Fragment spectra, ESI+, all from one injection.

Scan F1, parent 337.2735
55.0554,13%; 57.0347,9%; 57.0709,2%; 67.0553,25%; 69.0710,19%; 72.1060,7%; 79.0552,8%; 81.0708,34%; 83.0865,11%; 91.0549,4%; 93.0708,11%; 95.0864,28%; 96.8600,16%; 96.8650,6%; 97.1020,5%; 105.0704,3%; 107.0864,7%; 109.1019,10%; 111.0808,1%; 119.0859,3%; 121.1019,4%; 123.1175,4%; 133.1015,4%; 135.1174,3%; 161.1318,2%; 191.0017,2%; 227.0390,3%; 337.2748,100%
Tentatively the lipid MG 18:2 (C21H38O4, [M+H-H2O]+). (p = 0.69).
Annotated peaks: m/z 55.0554 C4H7+; m/z 57.0347 C3H5O+; m/z 57.0709 C4H9+; m/z 67.0553 C5H7+; m/z 69.0710 C5H9+; m/z 79.0552 C6H7+; m/z 81.0708 C6H9+; m/z 83.0865 C6H11+; m/z 91.0549 C7H7+; m/z 93.0708 C7H9+; m/z 95.0864 C7H11+; m/z 97.1020 C7H13+; m/z 105.0704 C8H9+; m/z 107.0864 C8H11+; m/z 109.1019 C8H13+; m/z 111.0808 C7H11O+; m/z 119.0859 C9H11+; m/z 121.1019 C9H13+; m/z 123.1175 C9H15+; m/z 133.1015 C10H13+; m/z 135.1174 C10H15+; m/z 337.2748 C21H37O3+ precursor

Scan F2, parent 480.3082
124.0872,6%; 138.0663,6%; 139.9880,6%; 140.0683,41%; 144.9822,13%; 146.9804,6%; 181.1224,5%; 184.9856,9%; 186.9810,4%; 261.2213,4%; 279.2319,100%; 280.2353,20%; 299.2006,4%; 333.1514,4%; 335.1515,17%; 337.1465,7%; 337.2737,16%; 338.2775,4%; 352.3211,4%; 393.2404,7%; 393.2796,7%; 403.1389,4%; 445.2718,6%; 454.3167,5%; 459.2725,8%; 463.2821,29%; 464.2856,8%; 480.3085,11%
Best ion formula, uncertain: C23H47NO7P+. This ion alone may not settle the call. (p = 0.87).
Annotated peaks: m/z 181.1224 C11H17O2+; m/z 184.9856 C3H6O7P+; m/z 186.9810 C6H4O5P+; m/z 261.2213 C18H29O+; m/z 279.2319 C18H31O2+; m/z 337.2737 C21H37O3+; m/z 393.2404 C19H38O6P+ loss of C4H9NO; m/z 393.2796 C20H42O5P+ loss of C3H5NO2; m/z 445.2718 C23H42O6P+ loss of H2O + NH3; m/z 463.2821 C23H44O7P+ loss of NH3; m/z 480.3085 C23H47NO7P+ precursor

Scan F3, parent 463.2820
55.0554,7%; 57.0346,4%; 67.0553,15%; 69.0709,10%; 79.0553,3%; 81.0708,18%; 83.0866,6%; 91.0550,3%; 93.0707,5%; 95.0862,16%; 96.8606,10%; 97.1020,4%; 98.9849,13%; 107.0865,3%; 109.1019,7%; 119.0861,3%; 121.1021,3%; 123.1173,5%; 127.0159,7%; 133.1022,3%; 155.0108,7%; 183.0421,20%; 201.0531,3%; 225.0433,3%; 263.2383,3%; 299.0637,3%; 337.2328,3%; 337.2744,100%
[M+H]+ of C23H43O7P; a weak lead is CCCCCC=CCC=CCCCCCCCC(=O)OCC(O)COP(=O)(O)OCC or something close to it. Class: Glycerophospholipids. (p = 0.59).
Structure candidates for C23H43O7P [M+H]+, most likely first: CCCCCC=CCC=CCCCCCCCC(=O)OCC(O)COP(=O)(O)OCC (0.59); CCCCCC=CCC=CCCCCCCCC(=O)OC(CO)COP(=O)(O)OCC (in silico) (0.03); something else (0.38)
Annotated peaks: m/z 55.0554 C4H7+; m/z 57.0346 C3H5O+; m/z 67.0553 C5H7+; m/z 69.0709 C5H9+; m/z 81.0708 C6H9+; m/z 83.0866 C6H11+; m/z 93.0707 C7H9+; m/z 95.0862 C7H11+; m/z 97.1020 C7H13+; m/z 98.9849 H4O4P+; m/z 109.1019 C8H13+; m/z 123.1173 C9H15+; m/z 127.0159 C2H8O4P+; m/z 155.0108 C3H8O5P+; m/z 183.0421 C5H12O5P+; m/z 337.2744 C21H37O3+

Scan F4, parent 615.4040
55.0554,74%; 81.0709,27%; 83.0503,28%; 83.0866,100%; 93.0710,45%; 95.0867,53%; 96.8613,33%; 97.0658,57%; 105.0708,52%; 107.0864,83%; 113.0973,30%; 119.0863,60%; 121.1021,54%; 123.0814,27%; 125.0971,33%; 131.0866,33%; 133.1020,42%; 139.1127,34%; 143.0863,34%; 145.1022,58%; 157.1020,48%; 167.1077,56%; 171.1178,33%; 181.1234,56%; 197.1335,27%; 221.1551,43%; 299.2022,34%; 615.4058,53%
Small ions: 171.1178 C13H15+, 157.1020 C12H13+, 145.1022 C11H13+, 143.0863 C11H11+, 139.1127 C9H15O+, 133.1020 C10H13+, 131.0866 C10H11+, 125.0971 C8H13O+, 123.0814 C8H11O+, 121.1021 C9H13+, 119.0863 C9H11+, 113.0973 C7H13O+, 107.0864 C8H11+, 105.0708 C8H9+, 97.0658 C6H9O+, 95.0867 C7H11+, 93.0710 C7H9+, 83.0866 C6H11+, 83.0503 C5H7O+, 81.0709 C6H9+.

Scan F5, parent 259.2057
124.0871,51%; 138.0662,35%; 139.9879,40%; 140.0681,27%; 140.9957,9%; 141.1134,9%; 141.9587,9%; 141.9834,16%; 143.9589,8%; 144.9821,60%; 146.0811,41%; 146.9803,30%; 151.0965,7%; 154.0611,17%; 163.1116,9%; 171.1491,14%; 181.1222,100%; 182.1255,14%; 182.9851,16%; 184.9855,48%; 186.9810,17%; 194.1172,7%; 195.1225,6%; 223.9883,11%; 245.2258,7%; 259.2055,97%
Unknown.

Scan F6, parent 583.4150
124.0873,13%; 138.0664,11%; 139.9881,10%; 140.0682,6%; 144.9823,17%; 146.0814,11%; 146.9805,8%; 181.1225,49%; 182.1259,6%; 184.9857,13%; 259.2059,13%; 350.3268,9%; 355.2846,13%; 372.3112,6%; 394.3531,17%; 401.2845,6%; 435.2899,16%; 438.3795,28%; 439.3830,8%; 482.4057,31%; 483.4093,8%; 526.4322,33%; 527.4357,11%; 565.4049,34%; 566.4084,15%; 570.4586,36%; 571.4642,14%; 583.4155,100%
Precursor loses H2O to 565.4049. Small ions: 146.0814 C6H12NO3+, 138.0664 C6H8N3O+, 124.0873 C6H10N3+.

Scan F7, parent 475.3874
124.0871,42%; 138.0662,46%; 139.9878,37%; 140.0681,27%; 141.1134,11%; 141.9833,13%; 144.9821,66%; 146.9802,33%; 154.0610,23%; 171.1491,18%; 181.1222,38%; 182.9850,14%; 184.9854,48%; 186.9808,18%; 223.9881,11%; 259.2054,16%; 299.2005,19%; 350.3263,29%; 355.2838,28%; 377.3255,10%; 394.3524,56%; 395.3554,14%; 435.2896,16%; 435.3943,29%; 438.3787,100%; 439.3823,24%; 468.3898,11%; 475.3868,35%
Small ions: 141.1134 C6H13N4+, 138.0662 C6H8N3O+, 124.0871 C6H10N3+.

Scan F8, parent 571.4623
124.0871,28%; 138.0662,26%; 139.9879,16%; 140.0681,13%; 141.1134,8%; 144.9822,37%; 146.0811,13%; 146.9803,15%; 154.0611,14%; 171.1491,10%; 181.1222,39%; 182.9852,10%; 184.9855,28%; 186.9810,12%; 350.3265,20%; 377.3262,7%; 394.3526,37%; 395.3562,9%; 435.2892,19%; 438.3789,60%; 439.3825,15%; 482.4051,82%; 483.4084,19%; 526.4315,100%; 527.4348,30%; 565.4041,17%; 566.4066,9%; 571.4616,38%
Small ions: 154.0611 C6H8N3O2+, 146.0811 C6H12NO3+, 141.1134 C6H13N4+, 138.0662 C6H8N3O+, 124.0871 C6H10N3+.

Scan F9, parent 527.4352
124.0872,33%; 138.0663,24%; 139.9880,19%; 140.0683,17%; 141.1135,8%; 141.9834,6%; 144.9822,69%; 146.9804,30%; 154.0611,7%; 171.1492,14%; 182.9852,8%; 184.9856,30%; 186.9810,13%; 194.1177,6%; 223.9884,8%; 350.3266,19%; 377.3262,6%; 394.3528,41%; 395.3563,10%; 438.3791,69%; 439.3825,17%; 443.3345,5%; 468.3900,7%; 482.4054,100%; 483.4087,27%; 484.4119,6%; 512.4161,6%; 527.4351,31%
Small ions: 154.0611 C6H8N3O2+, 141.1135 C6H13N4+, 138.0663 C6H8N3O+, 124.0872 C6H10N3+.

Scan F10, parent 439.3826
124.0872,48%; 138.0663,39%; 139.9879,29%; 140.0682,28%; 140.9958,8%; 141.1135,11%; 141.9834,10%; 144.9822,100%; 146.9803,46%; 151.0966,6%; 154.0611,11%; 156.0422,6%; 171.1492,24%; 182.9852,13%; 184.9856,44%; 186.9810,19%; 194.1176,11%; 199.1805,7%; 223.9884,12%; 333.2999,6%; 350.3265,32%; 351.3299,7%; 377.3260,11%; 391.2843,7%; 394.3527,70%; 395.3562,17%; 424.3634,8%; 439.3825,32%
Small ions: 154.0611 C6H8N3O2+, 141.1135 C6H13N4+, 138.0663 C6H8N3O+, 124.0872 C6H10N3+.

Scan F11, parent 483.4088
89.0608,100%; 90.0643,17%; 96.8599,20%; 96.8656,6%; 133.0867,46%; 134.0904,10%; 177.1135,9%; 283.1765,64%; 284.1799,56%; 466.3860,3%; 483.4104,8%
Small ions: 133.0867 C6H13O3+, 89.0608 C4H9O2+. Often a marker: 133.0867 (polyethylene glycol unit), 89.0608 (polyethylene glycol unit); isomers are possible.

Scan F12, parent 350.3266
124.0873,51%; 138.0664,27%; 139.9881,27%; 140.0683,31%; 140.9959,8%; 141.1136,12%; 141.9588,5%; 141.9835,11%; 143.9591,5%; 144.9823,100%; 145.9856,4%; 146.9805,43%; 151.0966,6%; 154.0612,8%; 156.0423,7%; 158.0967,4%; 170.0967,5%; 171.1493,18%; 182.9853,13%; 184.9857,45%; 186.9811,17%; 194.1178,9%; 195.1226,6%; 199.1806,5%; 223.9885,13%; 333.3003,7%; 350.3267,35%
Ion formula C19H44NO4+; adduct and structure open. A better scan would help confirm this. Some main peaks are unassigned, so the spectrum may be mixed.

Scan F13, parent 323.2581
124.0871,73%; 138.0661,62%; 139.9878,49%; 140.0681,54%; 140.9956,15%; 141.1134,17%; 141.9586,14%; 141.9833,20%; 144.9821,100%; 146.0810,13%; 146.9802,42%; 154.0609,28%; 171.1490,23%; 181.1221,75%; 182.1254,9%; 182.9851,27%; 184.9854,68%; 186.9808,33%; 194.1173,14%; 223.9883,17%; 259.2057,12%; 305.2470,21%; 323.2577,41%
Ion formula C20H35O3+; adduct and structure open. A better scan would help confirm this. Some main peaks are unassigned, so the spectrum may be mixed.

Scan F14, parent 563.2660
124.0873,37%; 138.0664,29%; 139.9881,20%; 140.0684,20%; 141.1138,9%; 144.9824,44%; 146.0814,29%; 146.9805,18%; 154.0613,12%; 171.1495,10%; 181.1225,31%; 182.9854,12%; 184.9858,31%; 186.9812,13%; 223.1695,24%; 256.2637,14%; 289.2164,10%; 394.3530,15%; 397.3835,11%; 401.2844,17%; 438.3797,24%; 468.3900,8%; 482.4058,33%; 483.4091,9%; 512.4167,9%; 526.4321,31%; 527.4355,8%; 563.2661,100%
Small ions: 154.0613 C6H8N3O2+, 146.0814 C6H12NO3+, 141.1138 C6H13N4+, 138.0664 C6H8N3O+, 124.0873 C6H10N3+.

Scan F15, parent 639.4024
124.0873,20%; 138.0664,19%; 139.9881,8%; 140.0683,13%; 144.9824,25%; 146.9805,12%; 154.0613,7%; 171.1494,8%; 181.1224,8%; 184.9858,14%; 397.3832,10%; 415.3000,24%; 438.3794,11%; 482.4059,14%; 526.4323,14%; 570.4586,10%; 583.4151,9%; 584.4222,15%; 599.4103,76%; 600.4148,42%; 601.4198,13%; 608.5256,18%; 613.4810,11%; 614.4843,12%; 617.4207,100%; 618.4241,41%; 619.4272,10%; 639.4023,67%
Best ion formula, uncertain: C40H56NaO5+. This ion alone may not settle the call.
